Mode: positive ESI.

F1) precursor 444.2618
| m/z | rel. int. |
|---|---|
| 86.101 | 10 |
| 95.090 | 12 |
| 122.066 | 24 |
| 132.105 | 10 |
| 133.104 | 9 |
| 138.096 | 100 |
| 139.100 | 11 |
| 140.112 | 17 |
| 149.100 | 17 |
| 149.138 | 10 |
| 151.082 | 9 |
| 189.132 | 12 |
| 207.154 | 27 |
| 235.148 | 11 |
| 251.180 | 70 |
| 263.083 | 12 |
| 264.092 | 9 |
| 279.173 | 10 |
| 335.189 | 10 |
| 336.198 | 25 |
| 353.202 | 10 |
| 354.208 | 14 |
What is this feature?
Unknown. tR 5.3 min.

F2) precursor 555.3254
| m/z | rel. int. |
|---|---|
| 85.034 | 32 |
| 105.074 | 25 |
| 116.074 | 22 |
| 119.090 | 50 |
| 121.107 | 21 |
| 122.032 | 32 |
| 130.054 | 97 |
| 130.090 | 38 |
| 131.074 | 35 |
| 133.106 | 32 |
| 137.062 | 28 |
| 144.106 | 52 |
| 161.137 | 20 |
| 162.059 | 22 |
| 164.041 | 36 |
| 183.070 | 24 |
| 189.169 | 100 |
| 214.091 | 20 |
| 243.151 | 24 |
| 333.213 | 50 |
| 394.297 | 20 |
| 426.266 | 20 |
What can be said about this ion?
Unknown. tR 5.3 min.

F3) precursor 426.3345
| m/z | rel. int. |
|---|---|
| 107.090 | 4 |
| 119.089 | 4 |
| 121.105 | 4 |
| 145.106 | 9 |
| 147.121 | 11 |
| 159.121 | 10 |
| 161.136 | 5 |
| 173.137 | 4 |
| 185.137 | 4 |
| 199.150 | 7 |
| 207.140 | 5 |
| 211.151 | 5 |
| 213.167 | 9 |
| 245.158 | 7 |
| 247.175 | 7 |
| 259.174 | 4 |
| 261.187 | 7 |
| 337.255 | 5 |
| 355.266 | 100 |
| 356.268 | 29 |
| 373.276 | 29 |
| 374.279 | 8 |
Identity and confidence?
Candidate ion formulas, none certain: C23H44N3O4+ (52% of fragment height). tR 5.4 min.

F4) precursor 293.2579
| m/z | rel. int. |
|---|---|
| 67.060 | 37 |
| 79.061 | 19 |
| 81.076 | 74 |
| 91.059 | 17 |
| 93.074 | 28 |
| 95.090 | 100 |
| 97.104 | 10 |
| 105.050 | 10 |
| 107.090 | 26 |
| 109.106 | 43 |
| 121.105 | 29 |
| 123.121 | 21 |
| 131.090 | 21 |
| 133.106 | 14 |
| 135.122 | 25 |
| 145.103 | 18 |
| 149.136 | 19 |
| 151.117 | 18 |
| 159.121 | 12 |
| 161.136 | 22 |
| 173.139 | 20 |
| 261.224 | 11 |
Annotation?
Unassigned. tR 5.9 min.

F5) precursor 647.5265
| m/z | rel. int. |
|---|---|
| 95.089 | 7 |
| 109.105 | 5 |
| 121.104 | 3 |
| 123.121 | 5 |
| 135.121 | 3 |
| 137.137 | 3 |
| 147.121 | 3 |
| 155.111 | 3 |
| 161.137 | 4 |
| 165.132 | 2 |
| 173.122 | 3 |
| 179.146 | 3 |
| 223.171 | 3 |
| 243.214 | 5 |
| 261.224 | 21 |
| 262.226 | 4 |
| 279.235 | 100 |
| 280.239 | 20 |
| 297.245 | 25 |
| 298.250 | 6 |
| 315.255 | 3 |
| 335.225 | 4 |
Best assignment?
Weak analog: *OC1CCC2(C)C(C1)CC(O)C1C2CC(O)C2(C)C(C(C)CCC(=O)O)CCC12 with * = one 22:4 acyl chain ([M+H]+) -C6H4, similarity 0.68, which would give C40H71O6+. tR 6.2 min.

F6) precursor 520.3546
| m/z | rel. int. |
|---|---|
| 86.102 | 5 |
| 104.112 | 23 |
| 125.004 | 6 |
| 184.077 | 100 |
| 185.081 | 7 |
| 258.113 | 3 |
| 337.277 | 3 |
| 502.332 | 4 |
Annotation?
Candidate ion formulas, none certain: C30H51NO4P+ (66% of fragment height). Top candidate: [M+H]+ of C30H50NO4P. tR 6.5 min.

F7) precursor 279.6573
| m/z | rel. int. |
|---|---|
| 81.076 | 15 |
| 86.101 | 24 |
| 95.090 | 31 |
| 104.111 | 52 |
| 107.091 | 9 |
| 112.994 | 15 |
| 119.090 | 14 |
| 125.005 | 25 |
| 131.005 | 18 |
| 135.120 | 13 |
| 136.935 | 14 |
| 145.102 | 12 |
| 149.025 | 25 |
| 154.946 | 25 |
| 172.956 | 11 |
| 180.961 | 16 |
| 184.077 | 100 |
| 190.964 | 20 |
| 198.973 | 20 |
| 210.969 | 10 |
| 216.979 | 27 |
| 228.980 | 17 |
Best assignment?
No annotation. tR 6.5 min.

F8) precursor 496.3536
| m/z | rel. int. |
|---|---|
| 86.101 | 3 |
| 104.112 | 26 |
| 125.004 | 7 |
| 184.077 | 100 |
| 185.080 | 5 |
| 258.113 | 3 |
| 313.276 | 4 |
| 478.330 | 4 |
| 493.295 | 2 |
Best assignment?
Candidate ion formulas, none certain: C28H51NO4P+ (62% of fragment height). tR 6.7 min.

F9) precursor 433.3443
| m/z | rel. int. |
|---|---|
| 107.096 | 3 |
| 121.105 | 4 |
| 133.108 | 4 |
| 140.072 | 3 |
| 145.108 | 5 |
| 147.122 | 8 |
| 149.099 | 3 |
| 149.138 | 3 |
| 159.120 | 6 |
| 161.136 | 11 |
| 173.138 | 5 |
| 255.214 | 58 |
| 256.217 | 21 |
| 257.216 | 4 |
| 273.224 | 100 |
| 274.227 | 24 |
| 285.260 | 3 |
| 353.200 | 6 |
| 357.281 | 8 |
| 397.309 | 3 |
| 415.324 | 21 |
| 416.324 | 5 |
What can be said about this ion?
Candidate ion formulas, none certain: C26H45N2O3+ (54% of fragment height). tR 7.2 min.

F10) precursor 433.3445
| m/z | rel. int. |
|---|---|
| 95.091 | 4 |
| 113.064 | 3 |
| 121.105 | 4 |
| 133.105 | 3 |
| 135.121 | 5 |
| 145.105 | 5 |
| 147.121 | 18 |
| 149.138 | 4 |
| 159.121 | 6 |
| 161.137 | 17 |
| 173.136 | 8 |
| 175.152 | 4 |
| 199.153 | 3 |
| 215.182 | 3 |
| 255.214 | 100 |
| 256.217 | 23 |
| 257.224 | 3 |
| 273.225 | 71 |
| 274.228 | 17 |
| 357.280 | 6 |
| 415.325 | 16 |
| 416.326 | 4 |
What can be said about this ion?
Candidate ion formulas, none certain: C26H45N2O3+ (44% of fragment height). tR 7.2 min.

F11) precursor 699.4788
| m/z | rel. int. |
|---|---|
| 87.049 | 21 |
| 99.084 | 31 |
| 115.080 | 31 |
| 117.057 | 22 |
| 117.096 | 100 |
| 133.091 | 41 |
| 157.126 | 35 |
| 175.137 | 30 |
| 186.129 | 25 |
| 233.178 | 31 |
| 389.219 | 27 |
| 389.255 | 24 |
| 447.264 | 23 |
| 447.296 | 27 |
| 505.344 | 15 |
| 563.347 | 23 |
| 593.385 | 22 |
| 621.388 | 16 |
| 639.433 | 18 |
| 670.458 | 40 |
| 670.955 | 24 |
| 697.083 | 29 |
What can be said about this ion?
Unknown. tR 8.7 min.

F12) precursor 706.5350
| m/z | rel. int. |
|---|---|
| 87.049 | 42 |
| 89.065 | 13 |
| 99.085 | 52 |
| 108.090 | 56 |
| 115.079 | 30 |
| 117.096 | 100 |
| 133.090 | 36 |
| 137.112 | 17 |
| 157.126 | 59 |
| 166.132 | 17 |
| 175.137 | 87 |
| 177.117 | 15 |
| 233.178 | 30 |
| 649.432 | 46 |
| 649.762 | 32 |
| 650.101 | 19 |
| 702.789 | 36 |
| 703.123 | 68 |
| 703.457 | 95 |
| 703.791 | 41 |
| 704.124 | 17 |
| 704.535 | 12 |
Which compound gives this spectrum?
Not annotated. tR 9.2 min.

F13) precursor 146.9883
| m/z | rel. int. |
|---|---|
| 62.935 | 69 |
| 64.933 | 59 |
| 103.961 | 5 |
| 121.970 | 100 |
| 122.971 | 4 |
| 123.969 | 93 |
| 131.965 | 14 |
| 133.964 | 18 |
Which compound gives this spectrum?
Likely inorganic or metal-containing ion. Estimated probability 0.80. tR 10.7 min.

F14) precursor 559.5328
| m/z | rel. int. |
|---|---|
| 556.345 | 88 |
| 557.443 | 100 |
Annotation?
Likely inorganic or metal-containing ion. A better scan would help confirm this. Estimated probability 0.77. tR 11.6 min.

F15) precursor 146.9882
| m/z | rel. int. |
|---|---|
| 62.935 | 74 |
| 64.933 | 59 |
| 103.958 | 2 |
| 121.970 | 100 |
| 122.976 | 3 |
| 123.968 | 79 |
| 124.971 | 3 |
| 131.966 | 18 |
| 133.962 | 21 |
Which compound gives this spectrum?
Likely inorganic or metal-containing ion. Estimated probability 0.80. tR 11.8 min.

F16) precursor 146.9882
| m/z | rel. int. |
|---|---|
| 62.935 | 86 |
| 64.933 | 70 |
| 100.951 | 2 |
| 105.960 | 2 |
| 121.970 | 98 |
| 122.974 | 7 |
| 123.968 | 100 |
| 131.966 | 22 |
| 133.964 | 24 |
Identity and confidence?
Likely inorganic or metal-containing ion. Estimated probability 0.80. tR 12.1 min.

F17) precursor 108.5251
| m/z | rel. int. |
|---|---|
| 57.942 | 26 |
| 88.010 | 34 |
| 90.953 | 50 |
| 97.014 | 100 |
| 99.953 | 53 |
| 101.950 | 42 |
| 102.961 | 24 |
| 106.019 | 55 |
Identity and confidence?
Likely inorganic or metal-containing ion. A better scan would help confirm this. Estimated probability 0.78. tR 12.3 min.

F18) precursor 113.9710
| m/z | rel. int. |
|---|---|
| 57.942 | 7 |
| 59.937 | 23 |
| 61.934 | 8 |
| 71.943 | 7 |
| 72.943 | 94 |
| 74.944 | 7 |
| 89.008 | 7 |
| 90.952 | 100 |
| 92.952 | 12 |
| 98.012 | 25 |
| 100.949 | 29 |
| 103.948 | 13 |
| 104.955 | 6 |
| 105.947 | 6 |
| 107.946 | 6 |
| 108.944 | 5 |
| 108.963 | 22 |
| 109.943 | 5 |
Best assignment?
Likely inorganic or metal-containing ion. Estimated probability 0.80. tR 12.3 min.

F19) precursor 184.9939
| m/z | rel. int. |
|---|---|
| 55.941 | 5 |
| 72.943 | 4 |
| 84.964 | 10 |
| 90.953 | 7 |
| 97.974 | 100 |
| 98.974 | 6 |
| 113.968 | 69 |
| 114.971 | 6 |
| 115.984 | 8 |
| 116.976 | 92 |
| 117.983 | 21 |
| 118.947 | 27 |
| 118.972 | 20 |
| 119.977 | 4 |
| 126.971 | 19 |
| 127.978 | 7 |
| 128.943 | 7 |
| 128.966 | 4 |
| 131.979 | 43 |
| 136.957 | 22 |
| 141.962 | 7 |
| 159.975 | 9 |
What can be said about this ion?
Likely inorganic or metal-containing ion. Estimated probability 0.80. tR 12.4 min.

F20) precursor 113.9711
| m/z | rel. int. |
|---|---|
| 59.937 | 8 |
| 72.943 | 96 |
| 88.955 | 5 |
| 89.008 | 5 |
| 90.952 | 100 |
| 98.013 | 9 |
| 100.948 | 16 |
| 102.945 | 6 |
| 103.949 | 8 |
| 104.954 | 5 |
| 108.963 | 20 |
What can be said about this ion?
Likely inorganic or metal-containing ion. Estimated probability 0.80. tR 12.4 min.

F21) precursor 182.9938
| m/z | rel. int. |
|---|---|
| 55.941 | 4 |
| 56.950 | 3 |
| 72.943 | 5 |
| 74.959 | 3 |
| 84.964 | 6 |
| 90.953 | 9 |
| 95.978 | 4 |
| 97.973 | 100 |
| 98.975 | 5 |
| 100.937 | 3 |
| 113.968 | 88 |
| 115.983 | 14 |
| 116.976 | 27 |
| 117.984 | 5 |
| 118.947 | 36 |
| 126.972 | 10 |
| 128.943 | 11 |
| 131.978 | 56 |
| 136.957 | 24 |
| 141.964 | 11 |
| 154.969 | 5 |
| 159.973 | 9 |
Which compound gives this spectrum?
Likely inorganic or metal-containing ion. Estimated probability 0.80. tR 12.4 min.

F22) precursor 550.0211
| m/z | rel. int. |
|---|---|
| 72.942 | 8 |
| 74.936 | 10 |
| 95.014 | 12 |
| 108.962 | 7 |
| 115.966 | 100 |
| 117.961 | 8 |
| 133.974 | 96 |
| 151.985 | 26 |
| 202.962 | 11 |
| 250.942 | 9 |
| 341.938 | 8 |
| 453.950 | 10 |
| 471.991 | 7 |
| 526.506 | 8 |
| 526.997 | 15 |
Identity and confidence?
Likely inorganic or metal-containing ion. Estimated probability 0.80. tR 12.5 min.

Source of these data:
Organism: Mus musculus
MS platform: impact
Treatment: uninfected control
Health: healthy
Extract: 50% methanol
Material: feces
Latitude and longitude as deposited: 32.84 N, 117.26 W
Time: day 64 post-infection
Method: LC-MS C18 positive ESI, maXis Impact
Infection phase: post
